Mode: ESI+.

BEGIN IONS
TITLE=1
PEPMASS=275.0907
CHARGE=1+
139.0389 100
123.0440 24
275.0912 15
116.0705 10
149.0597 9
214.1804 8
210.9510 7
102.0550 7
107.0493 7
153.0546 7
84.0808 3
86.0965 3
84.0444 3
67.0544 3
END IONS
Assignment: Likely formula C15H14O5 ([M+H]+, ion C15H15O5+). Confidence 0.88. tR 190 s.
Candidates for C15H14O5 [M+H]+, with the chance of each: Luteoliflavan, Oc1cc(O)c2c(c1)OC(c1ccc(O)c(O)c1)CC2 (13%); Afzelechin, Oc1ccc(C2Oc3cc(O)cc(O)c3CC2O)cc1 (3%); other (84%)
Fragment ions: 107.0493: C7H7O+; 123.0440: C7H7O2+; 139.0389: C7H7O3+; 149.0597: C9H9O2+; 153.0546: C8H9O3+; 275.0912: precursor

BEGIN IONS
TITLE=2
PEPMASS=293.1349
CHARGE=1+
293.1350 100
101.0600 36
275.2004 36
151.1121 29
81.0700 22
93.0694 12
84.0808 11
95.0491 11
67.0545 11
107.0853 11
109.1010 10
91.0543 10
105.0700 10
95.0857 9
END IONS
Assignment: Fragments with one fitting formula: 151.1121 C10H15O+, 109.1010 C8H13+, 107.0853 C8H11+, 105.0700 C8H9+, 101.0600 C5H9O2+, 95.0857 C7H11+, 95.0491 C6H7O+, 93.0694 C7H9+, 91.0543 C7H7+, 84.0808 C5H10N+, 81.0700 C6H9+, 67.0545 C5H7+. Commonly read as 91.0543 (benzyl or tropylium), 84.0808 (lysine or pipecolate immonium), though other structures fit. No confident formula. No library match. tR 226 s.

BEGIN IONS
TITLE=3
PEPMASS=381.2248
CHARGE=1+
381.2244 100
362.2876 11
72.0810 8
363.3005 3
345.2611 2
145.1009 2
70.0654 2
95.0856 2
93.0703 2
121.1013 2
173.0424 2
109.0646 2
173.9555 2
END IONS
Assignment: Fragments with one fitting formula: 145.1009 C11H13+, 121.1013 C9H13+, 95.0856 C7H11+, 93.0703 C7H9+, 72.0810 C4H10N+, 70.0654 C4H8N+. Commonly read as 70.0654 (proline immonium), though other structures fit. No confident formula. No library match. tR 272 s.

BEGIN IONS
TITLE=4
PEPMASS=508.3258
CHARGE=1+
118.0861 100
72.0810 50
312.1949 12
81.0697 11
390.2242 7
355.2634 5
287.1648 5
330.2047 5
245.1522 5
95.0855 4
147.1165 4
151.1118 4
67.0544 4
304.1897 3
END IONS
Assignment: Best ion formula, uncertain: C28H46NO7+. Confidence 0.74. tR 286 s.
Fragment ions: 72.0810: C4H10N+; 81.0697: C6H9+; 95.0855: C7H11+; 118.0861: C5H12NO2+; 147.1165: C11H15+; 287.1648: C18H23O3+; 330.2047: C20H28NO3+; 355.2634: C24H35O2+

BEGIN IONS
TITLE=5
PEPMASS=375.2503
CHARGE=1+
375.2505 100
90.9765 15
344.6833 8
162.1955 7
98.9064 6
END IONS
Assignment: Best ion formula, uncertain: C21H36NaO4+. tR 411 s.

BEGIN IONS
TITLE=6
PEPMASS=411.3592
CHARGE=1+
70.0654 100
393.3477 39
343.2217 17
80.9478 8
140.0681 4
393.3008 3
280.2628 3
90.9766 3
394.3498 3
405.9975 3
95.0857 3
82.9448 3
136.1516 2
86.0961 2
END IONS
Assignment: Precursor loses H2O to 393.3477. Ranked ion formulas (unconfirmed): C24H47N2O3+ 0.57. If right, neutral C24H46N2O3, [M+H]+. Assuming C24H47N2O3+: fragment formulas: 393.3477 C24H45N2O2+, 70.0654 C4H8N+. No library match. tR 429 s.

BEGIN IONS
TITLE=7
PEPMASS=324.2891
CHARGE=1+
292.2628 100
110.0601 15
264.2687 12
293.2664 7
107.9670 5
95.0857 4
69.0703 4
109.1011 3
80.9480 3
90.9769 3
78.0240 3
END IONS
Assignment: Likely formula C20H37NO2 ([M+H]+, ion C20H38NO2+). Confidence 0.86. tR 455 s.
Fragment ions: 95.0857: C7H11+; 110.0601: C6H8NO+; 264.2687: C18H34N+; 292.2628: C19H34NO+

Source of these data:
Organism or sample type: Mus musculus
Instrument: Q Exactive
Preparation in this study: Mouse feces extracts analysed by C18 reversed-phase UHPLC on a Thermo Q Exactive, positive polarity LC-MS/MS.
Material: feces
Medium: normal chow diet
Genotype: wild type
Title: SEED - Fpr1
Keywords: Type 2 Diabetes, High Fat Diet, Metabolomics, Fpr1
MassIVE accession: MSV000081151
